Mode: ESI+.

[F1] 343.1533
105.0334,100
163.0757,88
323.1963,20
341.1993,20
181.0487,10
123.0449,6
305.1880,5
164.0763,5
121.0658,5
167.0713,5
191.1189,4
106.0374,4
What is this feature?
[M+H]+ of C20H22O5; probably Di(propylene glycol) dibenzoate, CC(COCC(C)OC(=O)c1ccccc1)OC(=O)c1ccccc1 or a near isomer. Class: Benzene and substituted derivatives. Retention 177 s.
Structure candidates for C20H22O5 [M+H]+, most likely first: Di(propylene glycol) dibenzoate, CC(COCC(C)OC(=O)c1ccccc1)OC(=O)c1ccccc1 0.20 | 2-(2-benzoyloxypropoxy)propyl benzoate, CC(COC(=O)c1ccccc1)OCC(C)OC(=O)c1ccccc1 0.10 | 3-(3-benzoyloxypropoxy)propyl benzoate, O=C(OCCCOCCCOC(=O)c1ccccc1)c1ccccc1 0.09 | 2-(1-benzoyloxypropan-2-yloxy)propyl benzoate, CC(COC(=O)c1ccccc1)OC(C)COC(=O)c1ccccc1 0.08 | none of these 0.53
Annotated peaks: 105.0334 C7H5O+ | 121.0658 C8H9O+ | 123.0449 C7H7O2+ | 163.0757 C10H11O2+ | 167.0713 C9H11O3+ | 181.0487 C9H9O4+

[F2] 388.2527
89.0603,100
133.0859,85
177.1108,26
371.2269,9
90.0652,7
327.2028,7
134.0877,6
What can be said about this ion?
[M+NH4]+ of C16H34O9, probably Octaethylene glycol, OCCOCCOCCOCCOCCOCCOCCOCCO. Class: Organooxygen compounds. Retention 170 s.
Structure candidates for C16H34O9 [M+NH4]+, most likely first: Octaethylene glycol, OCCOCCOCCOCCOCCOCCOCCOCCO 0.88 | none of these 0.12
Annotated peaks: 89.0603 C4H9O2+ | 133.0859 C6H13O3+ | 177.1108 C8H17O4+ | 327.2028 C14H31O8+ (loss of C2H7NO) | 371.2269 C16H35O9+ (loss of NH3)

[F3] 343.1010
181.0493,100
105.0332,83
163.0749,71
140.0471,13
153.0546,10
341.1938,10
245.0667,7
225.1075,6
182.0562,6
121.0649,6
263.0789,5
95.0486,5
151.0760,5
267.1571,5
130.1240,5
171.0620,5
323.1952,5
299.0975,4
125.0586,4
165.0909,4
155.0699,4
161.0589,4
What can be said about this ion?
Tentatively COc1cc(C(=O)OCC2OC(O)C(O)C(O)C2O)cc(OC)c1O or a related isomer (C15H20O10, [M+H-H2O]+). Retention 200 s.
Structure candidates for C15H20O10 [M+H-H2O]+, most likely first: COc1cc(C(=O)OCC2OC(O)C(O)C(O)C2O)cc(OC)c1O 0.42 | Benzoic acid + 1O, 2MeO, O-Hex, COc1cc(C(=O)OC2OC(CO)C(O)C(O)C2O)cc(OC)c1O 0.08 | COc1cc(C(=O)OC2C(O)OC(CO)C(O)C2O)cc(OC)c1O 0.03 | COc1cc(C(=O)OC2C(O)C(O)OC(CO)C2O)cc(OC)c1O (in silico) 0.03 | none of these 0.44
Annotated peaks: 95.0486 C6H7O+ | 105.0332 C7H5O+ | 121.0649 C8H9O+ | 125.0586 C7H9O2+ | 151.0760 C9H11O2+ | 153.0546 C8H9O3+ | 155.0699 C8H11O3+ | 161.0589 C10H9O2+ | 163.0749 C10H11O2+ | 165.0909 C10H13O2+ | 181.0493 C9H9O4+ | 245.0667 C10H13O7+ (loss of C5H6O2) | 263.0789 C10H15O8+ (loss of C5H4O)

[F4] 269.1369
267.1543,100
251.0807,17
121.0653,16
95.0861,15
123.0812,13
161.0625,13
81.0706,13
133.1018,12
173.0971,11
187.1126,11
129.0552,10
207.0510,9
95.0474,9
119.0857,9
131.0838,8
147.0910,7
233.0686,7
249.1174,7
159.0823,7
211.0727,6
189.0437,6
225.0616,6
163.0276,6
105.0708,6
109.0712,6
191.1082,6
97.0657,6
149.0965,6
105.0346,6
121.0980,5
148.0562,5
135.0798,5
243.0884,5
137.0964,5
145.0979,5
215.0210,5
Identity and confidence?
Best ion formula, uncertain: C14H21O5+. A better scan would help confirm this. Some main peaks are unassigned, so the spectrum may be mixed. Retention 192 s.

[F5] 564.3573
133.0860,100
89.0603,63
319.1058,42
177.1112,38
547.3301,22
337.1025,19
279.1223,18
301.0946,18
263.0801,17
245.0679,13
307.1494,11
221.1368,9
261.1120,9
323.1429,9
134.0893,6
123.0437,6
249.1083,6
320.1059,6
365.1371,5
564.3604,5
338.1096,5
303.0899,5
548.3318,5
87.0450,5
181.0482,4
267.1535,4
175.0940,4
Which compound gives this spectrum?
[M+NH4]+ of C24H50O13, probably dodecaethylene glycol, OCCOCCOCCOCCOCCOCCOCCOCCOCCOCCOCCOCCO. Class: Organooxygen compounds. Retention 199 s.
Structure candidates for C24H50O13 [M+NH4]+, most likely first: dodecaethylene glycol, OCCOCCOCCOCCOCCOCCOCCOCCOCCOCCOCCOCCO 0.80 | none of these 0.20
Annotated peaks: 87.0450 C4H7O2+ | 89.0603 C4H9O2+ | 123.0437 C7H7O2+ | 133.0860 C6H13O3+ | 177.1112 C8H17O4+ | 181.0482 C9H9O4+ | 221.1368 C10H21O5+ | 261.1120 C15H17O4+ | 279.1223 C15H19O5+ | 547.3301 C24H51O13+ (loss of NH3) | 564.3604 precursor

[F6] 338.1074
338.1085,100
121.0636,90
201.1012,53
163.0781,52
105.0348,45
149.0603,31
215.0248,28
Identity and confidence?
Tentatively Diethylene glycol dibenzoate, O=C(OCCOCCOC(=O)c1ccccc1)c1ccccc1 (C18H18O5, [M+Na]+). The selected precursor is its M+1 isotope peak. Retention 154 s.

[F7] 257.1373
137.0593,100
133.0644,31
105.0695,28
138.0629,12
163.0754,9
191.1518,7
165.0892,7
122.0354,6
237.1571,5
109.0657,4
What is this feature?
Tentatively 2-[4-(3-Hydroxypropyl)-2-methoxyphenoxy]-1,3-propanediol, COc1cc(CCCO)ccc1OC(CO)CO (C13H20O5, [M+H]+). Retention 156 s.
Structure candidates for C13H20O5 [M+H]+, most likely first: 2-[4-(3-Hydroxypropyl)-2-methoxyphenoxy]-1,3-propanediol, COc1cc(CCCO)ccc1OC(CO)CO 0.61 | none of these 0.39
Annotated peaks: 105.0695 C8H9+ | 109.0657 C7H9O+ | 133.0644 C9H9O+ | 137.0593 C8H9O2+ | 163.0754 C10H11O2+ (loss of C3H10O3)

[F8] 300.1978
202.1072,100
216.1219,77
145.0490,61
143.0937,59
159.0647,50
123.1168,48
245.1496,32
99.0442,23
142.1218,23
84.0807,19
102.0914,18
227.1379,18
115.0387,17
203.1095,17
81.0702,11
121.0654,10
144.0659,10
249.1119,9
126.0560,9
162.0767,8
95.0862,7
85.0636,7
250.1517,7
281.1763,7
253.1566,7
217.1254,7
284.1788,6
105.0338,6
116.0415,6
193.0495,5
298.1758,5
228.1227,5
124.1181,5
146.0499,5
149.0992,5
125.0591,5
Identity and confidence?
Fragments with one fitting formula: 95.0862 C7H11+, 84.0807 C5H10N+, 81.0702 C6H9+. No confident formula. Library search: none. Retention 172 s.

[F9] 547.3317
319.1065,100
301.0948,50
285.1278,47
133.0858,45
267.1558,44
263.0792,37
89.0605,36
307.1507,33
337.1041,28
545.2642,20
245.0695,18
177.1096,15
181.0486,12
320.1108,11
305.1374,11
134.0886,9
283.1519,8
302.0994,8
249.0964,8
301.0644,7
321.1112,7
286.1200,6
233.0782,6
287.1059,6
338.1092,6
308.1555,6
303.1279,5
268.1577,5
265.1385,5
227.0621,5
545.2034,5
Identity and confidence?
Best ion formula, uncertain: C24H51O13+. A better scan would help confirm this. Some main peaks are unassigned, so the spectrum may be mixed. Retention 200 s.

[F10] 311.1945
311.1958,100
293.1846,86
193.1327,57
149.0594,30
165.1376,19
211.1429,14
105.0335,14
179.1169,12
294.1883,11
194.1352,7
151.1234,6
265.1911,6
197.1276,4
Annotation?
Best ion formula, uncertain: C16H27N2O4+. Retention 194 s.
Annotated peaks: 105.0335 C7H5O+ | 149.0594 C9H9O2+ | 151.1234 C9H15N2+ | 165.1376 C10H17N2+ | 179.1169 C10H15N2O+ | 193.1327 C11H17N2O+ | 197.1276 C10H17N2O2+ | 211.1429 C11H19N2O2+ | 265.1911 C15H25N2O2+ (loss of CH2O2) | 293.1846 C16H25N2O3+ (loss of H2O) | 311.1958 precursor

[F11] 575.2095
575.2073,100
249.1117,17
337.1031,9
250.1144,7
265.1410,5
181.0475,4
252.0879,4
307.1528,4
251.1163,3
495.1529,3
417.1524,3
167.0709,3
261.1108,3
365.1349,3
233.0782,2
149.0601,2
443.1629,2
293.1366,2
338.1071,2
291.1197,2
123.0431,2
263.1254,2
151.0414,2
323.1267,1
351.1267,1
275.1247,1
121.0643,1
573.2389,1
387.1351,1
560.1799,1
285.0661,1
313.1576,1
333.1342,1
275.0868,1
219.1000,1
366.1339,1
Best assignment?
[M+Na]+ of C27H36O12; probably Lyoniside, COc1cc(C2c3c(cc(OC)c(O)c3OC)CC(CO)C2COC2OCC(O)C(O)C2O)cc(OC)c1O or a near isomer. Retention 197 s.
Structure candidates for C27H36O12 [M+Na]+, most likely first: Lyoniside, COc1cc(C2c3c(cc(OC)c(O)c3OC)CC(CO)C2COC2OCC(O)C(O)C2O)cc(OC)c1O 0.41 | none of these 0.59
Annotated peaks: 121.0643 C8H9O+ | 149.0601 C9H9O2+ | 167.0709 C9H11O3+ | 181.0475 C7H10NaO4+ | 233.0782 C11H14NaO4+ | 263.1254 C13H20NaO4+ | 265.1410 C13H22NaO4+ | 275.1247 C14H20NaO4+ | 337.1031 C18H18NaO5+ | 365.1349 C20H22NaO5+ | 495.1529 C23H27O12+ (loss of C4H9Na) | 575.2073 precursor

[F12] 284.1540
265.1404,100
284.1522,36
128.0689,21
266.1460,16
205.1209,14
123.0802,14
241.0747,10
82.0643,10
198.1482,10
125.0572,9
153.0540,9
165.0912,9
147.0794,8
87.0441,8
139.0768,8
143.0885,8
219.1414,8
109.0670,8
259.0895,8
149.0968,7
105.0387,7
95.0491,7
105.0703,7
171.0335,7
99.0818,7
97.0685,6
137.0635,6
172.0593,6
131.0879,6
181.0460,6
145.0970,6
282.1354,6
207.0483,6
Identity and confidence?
Fragments with one fitting formula: 105.0703 C8H9+, 99.0818 C6H11O+. No confident formula. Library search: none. Retention 174 s.

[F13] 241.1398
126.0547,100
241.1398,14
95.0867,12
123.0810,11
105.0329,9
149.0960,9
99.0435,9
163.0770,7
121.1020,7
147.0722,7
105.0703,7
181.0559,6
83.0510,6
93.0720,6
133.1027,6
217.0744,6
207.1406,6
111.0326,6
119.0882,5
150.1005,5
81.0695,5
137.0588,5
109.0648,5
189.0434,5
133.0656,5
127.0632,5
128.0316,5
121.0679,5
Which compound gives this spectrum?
Fragments with one fitting formula: 121.1020 C9H13+, 95.0867 C7H11+. No confident formula. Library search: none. Retention 163 s.

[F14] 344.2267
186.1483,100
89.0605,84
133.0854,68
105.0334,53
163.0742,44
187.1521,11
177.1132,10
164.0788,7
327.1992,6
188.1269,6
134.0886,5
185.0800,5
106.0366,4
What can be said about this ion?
Best ion formula, uncertain: C14H34NO8+. Class: Organooxygen compounds. Retention 157 s.
Annotated peaks: 89.0605 C4H9O2+ | 105.0334 C7H5O+ | 133.0854 C6H13O3+ | 163.0742 C10H11O2+ | 177.1132 C8H17O4+ | 185.0800 C9H13O4+ | 186.1483 C10H20NO2+ | 188.1269 C9H18NO3+ | 327.1992 C14H31O8+ (loss of NH3)

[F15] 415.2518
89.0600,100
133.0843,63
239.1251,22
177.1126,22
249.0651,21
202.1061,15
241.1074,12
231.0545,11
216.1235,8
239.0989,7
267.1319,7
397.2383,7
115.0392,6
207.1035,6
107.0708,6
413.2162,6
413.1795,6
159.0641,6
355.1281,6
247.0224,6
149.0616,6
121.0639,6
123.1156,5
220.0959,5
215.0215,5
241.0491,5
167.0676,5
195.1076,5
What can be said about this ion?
[M+H]+ of C18H38O10, probably Nonaethylene glycol, OCCOCCOCCOCCOCCOCCOCCOCCOCCO. Some main peaks are unassigned, so the spectrum may be mixed. Retention 179 s.

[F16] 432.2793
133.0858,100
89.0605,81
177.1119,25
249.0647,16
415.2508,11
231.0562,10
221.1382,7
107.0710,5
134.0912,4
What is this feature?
[M+NH4]+ of C18H38O10, probably Nonaethylene glycol, OCCOCCOCCOCCOCCOCCOCCOCCOCCO. Class: Organooxygen compounds. Retention 180 s.
Structure candidates for C18H38O10 [M+NH4]+, most likely first: Nonaethylene glycol, OCCOCCOCCOCCOCCOCCOCCOCCOCCO 0.84 | none of these 0.16
Annotated peaks: 89.0605 C4H9O2+ | 107.0710 C4H11O3+ | 133.0858 C6H13O3+ | 177.1119 C8H17O4+ | 221.1382 C10H21O5+ | 415.2508 C18H39O10+ (loss of NH3)

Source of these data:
Organism or sample type: Homo sapiens
Acquired on: maXis
Preparation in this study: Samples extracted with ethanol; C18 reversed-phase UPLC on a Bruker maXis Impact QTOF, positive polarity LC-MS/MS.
Sample metadata: clinical group: healthy late preterm infant; method: C18 RP-UPLC maXis Impact positive mode; material: feces
